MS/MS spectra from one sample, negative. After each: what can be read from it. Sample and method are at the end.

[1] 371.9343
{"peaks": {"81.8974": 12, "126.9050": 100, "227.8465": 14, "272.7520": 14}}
Likely inorganic or metal-containing ion. Confidence 0.65. RT 48.1 min. Energy setting: 37.

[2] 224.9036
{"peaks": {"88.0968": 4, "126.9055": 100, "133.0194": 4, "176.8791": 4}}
Likely inorganic or metal-containing ion. Confidence 0.65. The spectrum may be mixed. RT 48.3 min. Energy setting: 37.

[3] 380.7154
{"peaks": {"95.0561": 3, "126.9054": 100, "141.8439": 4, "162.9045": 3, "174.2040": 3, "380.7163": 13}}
Likely inorganic or metal-containing ion. Confidence 0.65. RT 48.3 min. Energy setting: 37.

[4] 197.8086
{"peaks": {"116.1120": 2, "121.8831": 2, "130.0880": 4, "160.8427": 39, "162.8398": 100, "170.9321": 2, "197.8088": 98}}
Likely inorganic or metal-containing ion. Confidence 0.65. RT 48.4 min. Energy setting: 37.

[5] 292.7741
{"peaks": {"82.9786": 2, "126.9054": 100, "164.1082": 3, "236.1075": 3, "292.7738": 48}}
Likely inorganic or metal-containing ion. Confidence 0.65. RT 48.6 min. Energy setting: 37.

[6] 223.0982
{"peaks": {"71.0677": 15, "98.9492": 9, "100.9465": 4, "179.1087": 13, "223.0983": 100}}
C12H15O4-; most likely C12H16O4 as [M-H]-. No structure assigned. RT 48.6 min. Energy setting: 37.

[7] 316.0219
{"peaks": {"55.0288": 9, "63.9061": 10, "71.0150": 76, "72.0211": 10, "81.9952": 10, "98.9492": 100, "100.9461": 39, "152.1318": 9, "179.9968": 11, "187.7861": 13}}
Likely inorganic or metal-containing ion. Confidence 0.80. RT 48.9 min. Energy setting: 37.

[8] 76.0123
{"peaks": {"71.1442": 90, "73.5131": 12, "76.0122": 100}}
The ion is C2H3O3-. The selected precursor is its M+1 isotope peak. RT 49.0 min. Energy setting: 37.

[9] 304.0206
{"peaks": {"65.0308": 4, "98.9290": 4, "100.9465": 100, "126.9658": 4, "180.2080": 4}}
Likely inorganic or metal-containing ion. Confidence 0.65. RT 49.5 min. Energy setting: 37.

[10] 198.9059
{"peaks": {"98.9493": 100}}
Likely inorganic or metal-containing ion. Confidence 0.65. RT 49.5 min. Energy setting: 37.

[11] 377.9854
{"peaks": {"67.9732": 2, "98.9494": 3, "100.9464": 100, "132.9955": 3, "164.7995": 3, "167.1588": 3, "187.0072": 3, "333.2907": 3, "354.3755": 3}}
Likely inorganic or metal-containing ion. Confidence 0.65. RT 49.5 min. Energy setting: 37.

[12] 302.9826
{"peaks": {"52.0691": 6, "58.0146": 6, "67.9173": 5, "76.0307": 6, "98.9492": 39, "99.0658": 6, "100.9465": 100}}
Likely inorganic or metal-containing ion. Confidence 0.65. RT 49.6 min. Energy setting: 37.

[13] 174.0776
{"peaks": {"72.6592": 3, "102.0563": [100, "C4H8NO2- loss of C3H4O2"]}}
C7H12NO4-; most likely C7H13NO4 as [M-H]-. No structure assigned. Confidence 0.93. RT 50.1 min. Energy setting: 37.
Chance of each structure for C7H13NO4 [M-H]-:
- Spermidic acid, O=C(O)CCCNCCC(=O)O, p=14%
- other, p=86%

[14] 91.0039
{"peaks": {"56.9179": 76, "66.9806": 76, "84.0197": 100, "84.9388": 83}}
Tentative composition C2H3O4-. Much of the strong signal is not assigned to this ion. RT 50.2 min. Energy setting: 37.

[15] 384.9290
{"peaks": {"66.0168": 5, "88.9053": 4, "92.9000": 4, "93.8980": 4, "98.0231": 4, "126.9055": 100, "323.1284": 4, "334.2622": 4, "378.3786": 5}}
Likely inorganic or metal-containing ion. Confidence 0.65. RT 50.3 min. Energy setting: 37.

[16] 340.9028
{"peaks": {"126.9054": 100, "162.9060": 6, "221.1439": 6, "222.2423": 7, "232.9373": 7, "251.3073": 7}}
Likely inorganic or metal-containing ion. Confidence 0.65. RT 50.3 min. Energy setting: 37.

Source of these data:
Species: Mus musculus
Mass spectrometer: Thermo Q Exactive Plus Orbitrap
Sample metadata: time: 60 min after glutamine; material: primary hepatocytes; genotype: wild type; treatment: 5 mM glutamine resupply after glutamine-free medium; chromatography: Other; HILICpak VT50 2D column (150 mm x 2.0 mm, 5 µm particle size, Shodex, Japan)
Title: GLS2KO vs WT mouse hepatocytes
